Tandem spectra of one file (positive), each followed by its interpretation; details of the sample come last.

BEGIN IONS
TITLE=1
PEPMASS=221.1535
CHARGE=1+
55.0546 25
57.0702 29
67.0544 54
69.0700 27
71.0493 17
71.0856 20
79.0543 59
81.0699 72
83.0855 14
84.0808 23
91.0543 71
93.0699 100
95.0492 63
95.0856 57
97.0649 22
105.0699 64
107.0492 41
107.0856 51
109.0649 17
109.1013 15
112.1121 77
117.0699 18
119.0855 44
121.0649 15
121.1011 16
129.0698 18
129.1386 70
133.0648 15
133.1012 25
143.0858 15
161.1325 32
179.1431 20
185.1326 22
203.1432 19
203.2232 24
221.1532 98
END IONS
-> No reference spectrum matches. Formula: undetermined. Mass differences fit H2O to 203.1432, 2 H2O to 185.1326, C2H2O to 179.1431, C2H4O2 to 161.1325. By mass alone: 161.1325 C12H17+, 133.1012 C10H13+, 129.1386 C7H17N2+, 121.1011 C9H13+, 121.0649 C8H9O+, 119.0855 C9H11+, 117.0699 C9H9+, 112.1121 C7H14N+, 109.1013 C8H13+, 109.0649 C7H9O+, 107.0856 C8H11+, 107.0492 C7H7O+, 105.0699 C8H9+, 97.0649 C6H9O+, 95.0856 C7H11+, 95.0492 C6H7O+, 93.0699 C7H9+, 91.0543 C7H7+, 84.0808 C5H10N+, 83.0855 C6H11+, 81.0699 C6H9+, 79.0543 C6H7+, 71.0856 C5H11+, 71.0493 C4H7O+, 69.0700 C5H9+, 67.0544 C5H7+, 57.0702 C4H9+, 55.0546 C4H7+. Commonly read as 91.0543 (benzyl or tropylium), 84.0808 (lysine or pipecolate immonium), though other structures fit. Elutes at 165 s.

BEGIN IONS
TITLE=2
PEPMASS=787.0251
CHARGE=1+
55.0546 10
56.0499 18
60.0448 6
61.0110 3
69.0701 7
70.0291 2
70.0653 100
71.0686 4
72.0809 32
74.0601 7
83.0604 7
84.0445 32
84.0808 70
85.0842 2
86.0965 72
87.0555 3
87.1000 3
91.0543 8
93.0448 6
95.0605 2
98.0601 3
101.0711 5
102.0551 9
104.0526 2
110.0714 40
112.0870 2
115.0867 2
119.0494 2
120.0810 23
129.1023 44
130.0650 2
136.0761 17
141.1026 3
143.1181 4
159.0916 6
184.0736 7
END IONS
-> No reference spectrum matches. Formula: undetermined. By mass alone: 159.0916 C10H11N2+, 136.0761 C8H10NO+, 129.1023 C6H13N2O+, 120.0810 C8H10N+, 110.0714 C5H8N3+, 102.0551 C4H8NO2+, 101.0711 C4H9N2O+, 93.0448 C5H5N2+, 91.0543 C7H7+, 86.0965 C5H12N+, 84.0808 C5H10N+, 84.0445 C4H6NO+, 83.0604 C4H7N2+, 74.0601 C3H8NO+, 72.0809 C4H10N+, 70.0653 C4H8N+, 69.0701 C5H9+, 60.0448 C2H6NO+, 56.0499 C3H6N+, 55.0546 C4H7+. Commonly read as 136.0761 (tyrosine immonium), 120.0810 (phenylalanine immonium), 110.0714 (histidine immonium), though other structures fit. Elutes at 366 s.

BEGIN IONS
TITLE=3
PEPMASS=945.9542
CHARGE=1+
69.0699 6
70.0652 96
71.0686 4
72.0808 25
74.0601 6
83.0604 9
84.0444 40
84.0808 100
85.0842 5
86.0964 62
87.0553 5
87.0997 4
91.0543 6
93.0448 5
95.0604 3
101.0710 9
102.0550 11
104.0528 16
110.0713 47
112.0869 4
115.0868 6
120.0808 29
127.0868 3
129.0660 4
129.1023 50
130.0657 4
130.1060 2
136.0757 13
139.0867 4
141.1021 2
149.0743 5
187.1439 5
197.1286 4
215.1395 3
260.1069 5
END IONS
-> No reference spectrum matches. Formula: undetermined. By mass alone: 136.0757 C8H10NO+, 129.1023 C6H13N2O+, 120.0808 C8H10N+, 115.0868 C5H11N2O+, 110.0713 C5H8N3+, 102.0550 C4H8NO2+, 101.0710 C4H9N2O+, 93.0448 C5H5N2+, 91.0543 C7H7+, 87.0553 C3H7N2O+, 86.0964 C5H12N+, 84.0808 C5H10N+, 84.0444 C4H6NO+, 83.0604 C4H7N2+, 74.0601 C3H8NO+, 72.0808 C4H10N+, 70.0652 C4H8N+, 69.0699 C5H9+. Commonly read as 120.0808 (phenylalanine immonium), 110.0713 (histidine immonium), 86.0964 (leucine or isoleucine immonium), though other structures fit. Elutes at 370 s.

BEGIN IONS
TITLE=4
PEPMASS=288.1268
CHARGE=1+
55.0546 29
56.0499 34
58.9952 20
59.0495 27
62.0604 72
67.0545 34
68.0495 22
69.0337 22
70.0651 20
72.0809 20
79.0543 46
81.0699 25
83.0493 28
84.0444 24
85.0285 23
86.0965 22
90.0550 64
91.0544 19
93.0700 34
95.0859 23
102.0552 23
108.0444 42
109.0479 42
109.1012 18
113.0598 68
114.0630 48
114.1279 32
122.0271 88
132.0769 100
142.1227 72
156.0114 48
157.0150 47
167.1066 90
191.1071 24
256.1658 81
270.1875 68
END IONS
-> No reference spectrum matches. Formula: undetermined. By mass alone: 142.1227 C8H16NO+, 114.1279 C7H16N+, 113.0598 C6H9O2+, 109.1012 C8H13+, 108.0444 C6H6NO+, 102.0552 C4H8NO2+, 95.0859 C7H11+, 93.0700 C7H9+, 91.0544 C7H7+, 90.0550 C3H8NO2+, 86.0965 C5H12N+, 85.0285 C4H5O2+, 84.0444 C4H6NO+, 83.0493 C5H7O+, 81.0699 C6H9+, 79.0543 C6H7+, 72.0809 C4H10N+, 70.0651 C4H8N+, 69.0337 C4H5O+, 68.0495 C4H6N+, 67.0545 C5H7+, 62.0604 C2H8NO+, 59.0495 C3H7O+, 56.0499 C3H6N+, 55.0546 C4H7+. Commonly read as 91.0544 (benzyl or tropylium), 86.0965 (leucine or isoleucine immonium), 84.0444 (glutamate or glutamine fragment), though other structures fit. Elutes at 145 s.

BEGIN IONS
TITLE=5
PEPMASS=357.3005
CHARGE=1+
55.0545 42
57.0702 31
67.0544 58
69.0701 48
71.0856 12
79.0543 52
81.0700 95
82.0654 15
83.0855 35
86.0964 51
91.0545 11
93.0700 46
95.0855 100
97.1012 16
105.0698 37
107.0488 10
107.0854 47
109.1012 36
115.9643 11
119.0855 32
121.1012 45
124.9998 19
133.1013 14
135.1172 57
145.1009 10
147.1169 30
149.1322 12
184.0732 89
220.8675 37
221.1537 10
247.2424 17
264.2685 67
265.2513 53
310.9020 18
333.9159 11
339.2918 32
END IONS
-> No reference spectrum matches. Formula: undetermined. By mass alone: 149.1322 C11H17+, 147.1169 C11H15+, 145.1009 C11H13+, 135.1172 C10H15+, 133.1013 C10H13+, 121.1012 C9H13+, 119.0855 C9H11+, 109.1012 C8H13+, 107.0854 C8H11+, 105.0698 C8H9+, 97.1012 C7H13+, 95.0855 C7H11+, 93.0700 C7H9+, 91.0545 C7H7+, 86.0964 C5H12N+, 83.0855 C6H11+, 82.0654 C5H8N+, 81.0700 C6H9+, 79.0543 C6H7+, 71.0856 C5H11+, 69.0701 C5H9+, 67.0544 C5H7+, 57.0702 C4H9+, 55.0545 C4H7+. Elutes at 348 s.

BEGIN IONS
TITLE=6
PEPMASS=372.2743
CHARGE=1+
55.0546 28 C4H7+
67.0544 22 C5H7+
68.0496 8 C4H6N+
69.0700 12 C5H9+
70.0653 13 C4H8N+
71.0857 28 C5H11+
72.0445 24 C3H6NO+
79.0543 18 C6H7+
81.0336 8 C5H5O+
81.0699 23 C6H9+
83.0492 8 C5H7O+
83.0855 15 C6H11+
86.0059 43
86.0601 23 C4H8NO+
88.0757 21 C4H10NO+
91.0543 13 C7H7+
93.0700 16 C7H9+
95.0856 17 C7H11+
97.1012 22 C7H13+
99.0804 15 C6H11O+
105.0700 10 C8H9+
107.0856 15 C8H11+
119.0856 9 C9H11+
125.0961 19 C8H13O+
132.0115 100
144.1384 11 C8H18NO+
171.1020 10 C9H15O3+
186.1490 24 C10H20NO2+
189.1125 17 C9H17O4+
211.1329 25 C12H19O3+
216.1597 29 C11H22NO3+
258.1704 11 C13H24NO4+
277.2162 21 C18H29O2+ (C2H9NO3 lost)
294.2429 41 C18H32NO2+ (C2H6O3 lost)
354.2614 9
372.2739 20 precursor
END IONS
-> Tentative composition C20H38NO5+. This spectrum alone may not be enough to confirm it. Elutes at 152 s.

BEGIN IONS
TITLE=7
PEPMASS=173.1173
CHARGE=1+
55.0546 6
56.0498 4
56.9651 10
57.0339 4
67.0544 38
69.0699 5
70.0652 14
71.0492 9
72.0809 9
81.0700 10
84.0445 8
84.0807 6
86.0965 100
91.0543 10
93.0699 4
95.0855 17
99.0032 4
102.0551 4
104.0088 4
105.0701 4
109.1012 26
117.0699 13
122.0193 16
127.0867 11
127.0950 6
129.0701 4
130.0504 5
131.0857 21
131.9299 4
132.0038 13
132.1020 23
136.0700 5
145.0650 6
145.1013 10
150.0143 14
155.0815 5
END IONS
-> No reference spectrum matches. Formula: undetermined. Mass differences fit CH2O2 + H2O to 109.1012. By mass alone: 132.1020 C6H14NO2+, 127.0867 C6H11N2O+, 109.1012 C8H13+, 95.0855 C7H11+, 81.0700 C6H9+, 71.0492 C4H7O+, 67.0544 C5H7+, 55.0546 C4H7+. Elutes at 155 s.

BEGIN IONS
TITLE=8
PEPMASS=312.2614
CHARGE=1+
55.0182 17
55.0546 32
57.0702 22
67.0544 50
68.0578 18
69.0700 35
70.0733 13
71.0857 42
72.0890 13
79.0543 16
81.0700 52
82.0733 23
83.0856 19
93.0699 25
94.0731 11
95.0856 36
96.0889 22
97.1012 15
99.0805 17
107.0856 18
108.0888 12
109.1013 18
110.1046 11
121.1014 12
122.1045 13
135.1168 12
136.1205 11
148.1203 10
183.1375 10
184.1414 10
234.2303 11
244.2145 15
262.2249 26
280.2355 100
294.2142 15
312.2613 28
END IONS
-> Composition C19H35O3+; not identified further. What was isolated is the M+1 isotope of that ion. Elutes at 196 s.

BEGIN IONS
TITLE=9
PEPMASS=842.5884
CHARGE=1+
60.0811 7 C3H10N+
71.0730 4
86.0964 35 C5H12N+
98.9842 4 H4O4P+
104.1070 3
124.9999 23 C2H6O4P+
184.0734 100 C5H15NO4P+
END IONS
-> A weak lead: PC 38:4;O2, C46H84NO10P, [M+H]+. Elutes at 217 s.

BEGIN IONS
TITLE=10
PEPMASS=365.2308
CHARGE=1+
55.0183 5 C3H3O+
55.0546 6 C4H7+
67.0544 10 C5H7+
71.0856 12 C5H11+
79.0543 13 C6H7+
81.0337 5 C5H5O+
81.0700 14 C6H9+
91.0543 10 C7H7+
93.0699 10 C7H9+
95.0491 5 C6H7O+
95.0856 7 C7H11+
99.0806 5 C6H11O+
101.0599 5 C5H9O2+
105.0699 8 C8H9+
107.0491 8 C7H7O+
108.0182 20
109.0649 8 C7H9O+
117.0700 5 C9H9+
119.0857 5 C9H11+
121.0649 12 C8H9O+
131.0857 6 C10H11+
137.0458 17
147.0418 21 C7H8NaO2+
149.0580 8 C7H10NaO2+
195.0995 35 C9H16NaO3+
205.0839 18 C10H14NaO3+
205.1201 5 C11H18NaO2+
223.0942 5 C10H16NaO4+
231.1360 8 C13H20NaO2+
261.1465 5 C14H22NaO3+
263.1253 12 C13H20NaO4+
289.1411 25
290.1490 31
319.1517 26
347.1817 10
365.2307 100 precursor
END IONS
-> Tentative composition C19H34NaO5+. This ion alone may not settle the call. Elutes at 160 s.

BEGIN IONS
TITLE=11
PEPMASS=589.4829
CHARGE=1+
55.0546 46 C4H7+
57.0703 15 C4H9+
67.0545 99 C5H7+
69.0701 32 C5H9+
71.0855 27 C5H11+
79.0544 42 C6H7+
81.0700 100 C6H9+
83.0855 25 C6H11+
91.0543 25 C7H7+
93.0700 53 C7H9+
95.0857 64 C7H11+
97.1013 38 C7H13+
99.0805 15 C6H11O+
104.1070 24
105.0701 27 C8H9+
107.0855 35 C8H11+
109.1013 50 C8H13+
117.0695 7 C9H9+
119.0857 21 C9H11+
121.1014 24 C9H13+
123.1167 11 C9H15+
125.0961 30 C8H13O+
133.1013 18 C10H13+
135.1169 14 C10H15+
149.1327 13 C11H17+
151.1115 12 C10H15O+
155.1068 20 C9H15O2+
161.1322 7 C12H17+
173.1175 20 C9H17O3+
187.1329 12 C10H19O3+
203.1271 22 C10H19O4+
263.2371 26 C18H31O+
277.2170 41 C18H29O2+
309.2432 13 C19H33O3+
389.3401 11
571.4730 11 C37H63O4+ (H2O lost)
END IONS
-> Tentative composition C37H65O5+. This spectrum alone may not be enough to confirm it. Elutes at 196 s.

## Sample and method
Species: Mus musculus
Acquired on: Q Exactive
Setting: ileum
Health: healthy
Distance from anus: 10 cm
Method: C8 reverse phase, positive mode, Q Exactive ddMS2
Time: 89 days post infection
Material: small intestine tissue
Treatment: uninfected control
Study: Mice GIMap Small-Intestine Positive
